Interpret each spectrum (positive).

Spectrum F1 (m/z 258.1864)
Very strong (above 50% of base peak): 258.1862 [C17H24NO+ (precursor)]. Strong (20-50%): 159.0682. Medium (5-20%): 172.0771 [C11H10NO+ loss of C6H14]; 173.0827; 186.0919 [C12H12NO+ loss of C5H12]; 256.1699. Weak (below 5%): 146.0601 [C9H8NO+]; 160.0398; 160.0746 [C10H10NO+ loss of C7H14]; 175.0628; 184.0767; 185.0818; 198.0913; 199.0960.
Interpretation: Tentatively 2-n-octyl-4-hydroxyquinoline, CCCCCCCCc1cc(=O)c2ccccc2[nH]1 (C17H23NO, [M+H]+). Likely class: Quinolines and derivatives. Confidence 0.60. tR 392 s.
Ranked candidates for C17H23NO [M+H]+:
2-n-octyl-4-hydroxyquinoline, CCCCCCCCc1cc(=O)c2ccccc2[nH]1 0.60
2-(6-methylheptyl)-1H-quinolin-4-one, CC(C)CCCCCc1cc(=O)c2ccccc2[nH]1 0.05
2-(4-methylheptyl)-1H-quinolin-4-one, CCCC(C)CCCc1cc(=O)c2ccccc2[nH]1 0.04
not listed 0.31

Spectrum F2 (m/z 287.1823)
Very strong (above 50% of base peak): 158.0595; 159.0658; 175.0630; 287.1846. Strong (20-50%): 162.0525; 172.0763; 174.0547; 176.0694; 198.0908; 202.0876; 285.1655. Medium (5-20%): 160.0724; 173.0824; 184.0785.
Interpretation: Best ion formula, uncertain: C18H24NO2+. The selected precursor is its M+1 isotope peak. Confidence 0.66. tR 399 s.

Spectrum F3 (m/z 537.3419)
Very strong (above 50% of base peak): 280.1666 [C17H23NNaO+]; 282.1467. Medium (5-20%): 258.1866 [C17H24NO+]; 260.1636; 275.1832; 278.1549 [C19H20NO+]; 281.1709; 298.1761 [C17H25NNaO2+]. Weak (below 5%): 261.1656; 270.1879; 274.1805; 283.1506.
Interpretation: Best ion formula, uncertain: C34H46N2NaO2+. This ion alone may not settle the call. Confidence 0.85. tR 400 s.

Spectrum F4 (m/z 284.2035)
Very strong (above 50% of base peak): 284.2036 [C19H26NO+ (precursor)]. Strong (20-50%): 159.0693. Medium (5-20%): 160.0755; 172.0774 [C11H10NO+]; 198.0930 [C13H12NO+ loss of C6H14]. Weak (below 5%): 130.0668; 158.0613 [C10H8NO+]; 173.0828; 184.0768 [C12H10NO+]; 185.0815; 186.0930 [C12H12NO+ loss of C7H14]; 199.0997; 200.1077 [C13H14NO+ loss of C6H12]; 212.1096.
Interpretation: C19H26NO+; most likely C19H25NO as [M+H]+. No structure assigned. Confidence 0.89. tR 427 s.
Ranked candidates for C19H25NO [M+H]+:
CCCCCCCC=CCc1cc(=O)c2ccccc2[nH]1 (in silico) 0.10
not listed 0.90

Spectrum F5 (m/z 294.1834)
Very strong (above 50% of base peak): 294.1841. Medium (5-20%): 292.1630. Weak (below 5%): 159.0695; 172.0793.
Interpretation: Best ion formula, uncertain: C20H24NO+. This scan alone may not settle the call. tR 429 s.

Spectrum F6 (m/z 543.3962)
Very strong (above 50% of base peak): 270.1875 [C18H24NO+]; 272.2060; 273.2069. Medium (5-20%): 271.1902; 272.7474; 274.2082. Weak (below 5%): 159.0683; 172.0761; 272.7043.
Interpretation: Best ion formula, uncertain: C36H51N2O2+. Confidence 0.82. tR 430 s.
Ranked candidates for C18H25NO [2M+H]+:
2-Nonylquinolin-4(1h)-One, CCCCCCCCCc1cc(=O)c2ccccc2[nH]1 0.30
not listed 0.70

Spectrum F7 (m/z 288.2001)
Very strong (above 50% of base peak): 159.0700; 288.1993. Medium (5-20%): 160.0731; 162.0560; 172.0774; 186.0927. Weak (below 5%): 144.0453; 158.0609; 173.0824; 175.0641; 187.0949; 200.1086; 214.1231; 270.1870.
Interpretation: Ion formula C18H26NO2+; adduct and structure open. tR 436 s.

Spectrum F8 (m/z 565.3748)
Very strong (above 50% of base peak): 296.2007. Strong (20-50%): 272.1981. Medium (5-20%): 159.0672; 226.9558; 270.1851; 271.1866; 273.2038; 288.1949; 289.1979 [C22H25+]; 290.2038; 294.1815 [C18H25NNaO+]; 294.9354; 295.1851; 297.2025.
Interpretation: Ion formula C36H50N2NaO2+; adduct and structure open. This scan alone may not settle the call. Confidence 0.92. tR 440 s.
Ranked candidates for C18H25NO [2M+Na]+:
Dextromethorphan, COc1ccc2c(c1)C13CCCCC1C(C2)N(C)CC3 0.30
Cyclazocine, CC1C2Cc3ccc(O)cc3C1(C)CCN2CC1CC1 0.11
2-Nonylquinolin-4(1h)-One, CCCCCCCCCc1cc(=O)c2ccccc2[nH]1 0.03
Cc1cc2c(cc1O)C13CCCCC1C(C2)N(C)CC3 0.03
CCN1CCC23CCCCC2C1Cc1ccc(O)cc13 0.03
not listed 0.50

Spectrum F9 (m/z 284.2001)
Very strong (above 50% of base peak): 284.1995 [C19H26NO+ (precursor)]. Strong (20-50%): 159.0675; 172.0754 [C11H10NO+]; 282.1852. Medium (5-20%): 158.0599 [C10H8NO+]; 160.0743 [C10H10NO+]; 173.0804; 175.0624; 184.0743 [C12H10NO+]; 185.0833; 186.0909 [C12H12NO+ loss of C7H14]; 198.0886; 199.0961; 210.0898.
Interpretation: C19H26NO+; most likely C19H25NO as [M+H]+. No structure assigned. Confidence 0.85. tR 447 s.
Ranked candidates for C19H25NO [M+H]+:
CCCCCCCC=CCc1cc(=O)c2ccccc2[nH]1 (in silico) 0.10
not listed 0.90

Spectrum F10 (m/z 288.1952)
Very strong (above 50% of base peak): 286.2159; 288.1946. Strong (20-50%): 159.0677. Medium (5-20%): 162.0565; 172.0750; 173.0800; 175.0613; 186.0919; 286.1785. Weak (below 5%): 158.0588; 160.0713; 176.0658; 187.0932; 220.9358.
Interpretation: Ion formula C18H26NO2+; adduct and structure open. tR 448 s.

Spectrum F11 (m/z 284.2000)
Very strong (above 50% of base peak): 284.1997 [C19H26NO+ (precursor)]. Strong (20-50%): 159.0675; 172.0750 [C11H10NO+]. Medium (5-20%): 160.0699; 173.0828; 175.0611; 184.0751 [C12H10NO+]; 185.0820; 186.0898 [C12H12NO+ loss of C7H14]; 198.0917 [C13H12NO+ loss of C6H14]; 199.0989; 282.1805. Weak (below 5%): 200.1020; 282.1432.
Interpretation: C19H26NO+; most likely C19H25NO as [M+H]+. No structure assigned. Confidence 0.86. tR 448 s.
Ranked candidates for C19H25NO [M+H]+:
CCCCCCCC=CCc1cc(=O)c2ccccc2[nH]1 (in silico) 0.10
not listed 0.90

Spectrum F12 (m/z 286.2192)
Very strong (above 50% of base peak): 286.2192 [C19H28NO+ (precursor)]. Medium (5-20%): 159.0693; 172.0768 [C11H10NO+]; 284.2031. Weak (below 5%): 160.0739; 173.0826; 174.0876; 175.0646; 184.0769; 185.0835; 186.0913 [C12H12NO+]; 187.0949; 198.0918; 199.1025.
Interpretation: [M+H]+ of C19H27NO; a weak lead is 2-Decyl-1H-quinolin-4-one, CCCCCCCCCCc1cc(=O)c2ccccc2[nH]1 or something close to it. Confidence 0.53. tR 451 s.
Ranked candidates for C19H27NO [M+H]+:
2-Decyl-1H-quinolin-4-one, CCCCCCCCCCc1cc(=O)c2ccccc2[nH]1 0.53
not listed 0.47

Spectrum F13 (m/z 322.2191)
Very strong (above 50% of base peak): 322.2190 [C22H28NO+ (precursor)]. Strong (20-50%): 159.0686; 172.0766 [C11H10NO+]; 320.2018. Medium (5-20%): 173.0826; 184.0781; 198.0926 [C13H12NO+]. Weak (below 5%): 160.0740; 186.0938; 196.0800; 199.0991; 200.1073 [C13H14NO+]; 210.0970; 240.1390 [C16H18NO+ loss of C6H10].
Interpretation: Best ion formula, uncertain: C22H28NO+. Confidence 0.58. tR 451 s.
Ranked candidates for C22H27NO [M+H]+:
CCC=CCC=CCC=CCCCc1cc(=O)c2ccccc2[nH]1 (in silico) 0.21
not listed 0.79

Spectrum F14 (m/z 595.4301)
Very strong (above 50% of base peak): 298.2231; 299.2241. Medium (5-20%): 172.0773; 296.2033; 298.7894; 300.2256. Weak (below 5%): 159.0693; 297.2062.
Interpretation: Best ion formula, uncertain: C40H55N2O2+. Much of the strong signal is not assigned to this ion. tR 452 s.

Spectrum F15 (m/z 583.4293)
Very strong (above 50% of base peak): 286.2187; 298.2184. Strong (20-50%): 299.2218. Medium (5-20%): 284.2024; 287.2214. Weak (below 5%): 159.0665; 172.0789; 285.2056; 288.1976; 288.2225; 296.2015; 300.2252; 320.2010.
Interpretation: Candidate ion formulas, none certain: C32H59N2O7+ (93% of fragment height). tR 453 s.

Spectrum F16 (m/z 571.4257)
Very strong (above 50% of base peak): 286.2182 [C19H28NO+]. Strong (20-50%): 287.2208; 298.2178 [C20H28NO+]; 314.2126 [C20H28NO2+]. Medium (5-20%): 272.2012 [C18H26NO+]; 284.2015 [C19H26NO+]; 285.2035; 299.2207; 315.2155. Weak (below 5%): 172.0721; 174.0552; 273.2046; 296.2046; 300.2204.
Interpretation: C38H55N2O2+; most likely C19H27NO as [2M+H]+. No structure assigned. This ion alone may not settle the call. Confidence 0.87. tR 458 s.

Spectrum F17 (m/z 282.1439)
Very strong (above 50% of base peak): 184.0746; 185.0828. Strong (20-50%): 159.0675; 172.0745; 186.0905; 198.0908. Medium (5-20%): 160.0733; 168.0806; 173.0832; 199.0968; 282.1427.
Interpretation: Candidate ion formulas, none certain: C13H20N3O4+ (100% of fragment height). tR 461 s.

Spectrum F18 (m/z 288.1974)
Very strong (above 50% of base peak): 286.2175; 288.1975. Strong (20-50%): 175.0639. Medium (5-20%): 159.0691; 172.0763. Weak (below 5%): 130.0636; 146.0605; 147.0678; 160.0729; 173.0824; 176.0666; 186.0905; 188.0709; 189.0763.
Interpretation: Ion formula C18H26NO2+; adduct and structure open. tR 463 s.

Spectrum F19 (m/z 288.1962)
Very strong (above 50% of base peak): 288.1963 [C18H26NO2+ (precursor)]. Strong (20-50%): 175.0632; 286.2163. Medium (5-20%): 159.0671. Weak (below 5%): 146.0582; 147.0679; 160.0711; 172.0745 [C11H10NO+]; 173.0824; 174.0538; 176.0672; 188.0700 [C11H10NO2+]; 189.0775; 202.0843.
Interpretation: Ion formula C18H26NO2+; adduct and structure open. Confidence 1.00. tR 465 s.

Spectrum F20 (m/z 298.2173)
Very strong (above 50% of base peak): 298.2171 [C20H28NO+ (precursor)]. Strong (20-50%): 159.0683; 172.0762 [C11H10NO+]; 296.2015. Medium (5-20%): 173.0827; 183.0676; 184.0755 [C12H10NO+]; 210.0913; 211.0978. Weak (below 5%): 158.0590 [C10H8NO+]; 160.0725; 186.0905 [C12H12NO+]; 196.0751; 198.0912 [C13H12NO+].
Interpretation: C20H28NO+; most likely C20H27NO as [M+H]+. No structure assigned. Confidence 0.99. tR 470 s.
Ranked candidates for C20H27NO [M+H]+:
2-undec-3-enyl-1H-quinolin-4-one, CCCCCCCC=CCCc1cc(=O)c2ccccc2[nH]1 0.30
3-ethyl-2-non-1-enyl-1H-quinolin-4-one, CCCCCCCC=Cc1[nH]c2ccccc2c(=O)c1CC 0.07
4-heptyl-2,3,4,10-tetrahydro-1H-acridin-9-one, CCCCCCCC1CCCc2c1[nH]c1ccccc1c2=O 0.04
not listed 0.59

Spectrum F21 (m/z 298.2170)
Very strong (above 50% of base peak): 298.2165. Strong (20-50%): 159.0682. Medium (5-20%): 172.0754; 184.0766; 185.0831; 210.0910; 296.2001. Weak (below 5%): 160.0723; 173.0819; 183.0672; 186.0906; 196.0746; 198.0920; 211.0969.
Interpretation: Candidate ion formulas, none certain: C20H28NO+ (75% of fragment height). If right, neutral C20H27NO, [M+H]+. Under C20H28NO+: fragments: 198.0920 C13H12NO+, 186.0906 C12H12NO+, 184.0766 C12H10NO+, 172.0754 C11H10NO+. tR 472 s.

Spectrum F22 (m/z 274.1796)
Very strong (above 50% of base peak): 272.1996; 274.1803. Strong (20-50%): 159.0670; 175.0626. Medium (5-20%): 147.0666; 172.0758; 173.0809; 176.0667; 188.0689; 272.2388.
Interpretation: C17H24NO2+; most likely C17H23NO2 as [M+H]+. No structure assigned. tR 473 s.

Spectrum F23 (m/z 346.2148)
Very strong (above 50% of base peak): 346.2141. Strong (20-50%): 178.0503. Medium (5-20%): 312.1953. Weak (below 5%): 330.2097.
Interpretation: Best ion formula, uncertain: C22H29NNaO+. This ion alone may not settle the call. tR 476 s.

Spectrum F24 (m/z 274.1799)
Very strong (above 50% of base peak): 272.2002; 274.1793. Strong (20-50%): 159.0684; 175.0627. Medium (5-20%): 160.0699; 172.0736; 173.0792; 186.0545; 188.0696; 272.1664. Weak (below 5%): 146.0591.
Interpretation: C17H24NO2+; most likely C17H23NO2 as [M+H]+. No structure assigned. tR 481 s.

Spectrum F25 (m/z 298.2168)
Very strong (above 50% of base peak): 298.2162 [C20H28NO+ (precursor)]. Strong (20-50%): 159.0677; 172.0763 [C11H10NO+]. Medium (5-20%): 160.0733; 173.0811; 184.0757 [C12H10NO+]; 185.0841; 198.0892; 296.2030. Weak (below 5%): 158.0614 [C10H8NO+]; 168.0820 [C12H10N+]; 186.0911 [C12H12NO+]; 199.0975; 210.0906.
Interpretation: [M+H]+ of C20H27NO; a weak lead is CCCCCCCCC=CCc1cc(=O)c2ccccc2[nH]1 or something close to it. Confidence 0.52. tR 482 s.
Ranked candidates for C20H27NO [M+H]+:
CCCCCCCCC=CCc1cc(=O)c2ccccc2[nH]1 0.52
2-[(E)-dec-1-enyl]-1-methylquinolin-4-one, CCCCCCCCC=Cc1cc(=O)c2ccccc2n1C 0.06
2-octyl-1-prop-1-enylquinolin-4-one, CC=Cn1c(CCCCCCCC)cc(=O)c2ccccc21 0.04
not listed 0.38

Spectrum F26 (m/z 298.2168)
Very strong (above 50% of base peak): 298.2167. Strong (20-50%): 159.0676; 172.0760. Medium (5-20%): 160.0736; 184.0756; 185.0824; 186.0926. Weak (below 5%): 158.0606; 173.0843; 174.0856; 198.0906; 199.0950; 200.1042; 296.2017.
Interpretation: Candidate ion formulas, none certain: C20H28NO+ (69% of fragment height). If right, neutral C20H27NO, [M+H]+. Under C20H28NO+: main product ions: 198.0906 C13H12NO+, 186.0926 C12H12NO+, 184.0756 C12H10NO+, 172.0760 C11H10NO+, 158.0606 C10H8NO+. tR 483 s.

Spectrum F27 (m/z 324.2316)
Very strong (above 50% of base peak): 322.2140; 324.2317 [C22H30NO+ (precursor)]. Strong (20-50%): 159.0672; 172.0747 [C11H10NO+]. Medium (5-20%): 173.0835; 186.0909 [C12H12NO+]; 198.0906 [C13H12NO+]. Weak (below 5%): 145.0511; 160.0713; 174.0878; 184.0753 [C12H10NO+]; 196.0740; 199.0976; 200.1084 [C13H14NO+].
Interpretation: Ion formula C22H30NO+; adduct and structure open. Confidence 0.92. tR 486 s.

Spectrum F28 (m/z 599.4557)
Very strong (above 50% of base peak): 300.2346 [C20H30NO+]; 301.2361. Strong (20-50%): 298.2162 [C20H28NO+]. Medium (5-20%): 299.2190; 300.8016; 302.2377.
Interpretation: Best ion formula, uncertain: C40H59N2O2+. Confidence 0.78. tR 487 s.

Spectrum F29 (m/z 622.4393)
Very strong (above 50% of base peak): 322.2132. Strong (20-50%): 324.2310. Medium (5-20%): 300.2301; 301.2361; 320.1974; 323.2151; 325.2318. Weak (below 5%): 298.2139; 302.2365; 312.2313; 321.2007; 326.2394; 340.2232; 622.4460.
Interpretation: Candidate ion formulas, none certain: C32H65NO8P+ (100% of fragment height). tR 488 s.

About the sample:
The study covers: Pseudomonas, Stenotrophomonas, Achromobacter
Mass spectrometer: maXis
Health: cystic fibrosis lung isolate
Material: bacterial culture
Title: MicrobialIsolates CFlungs
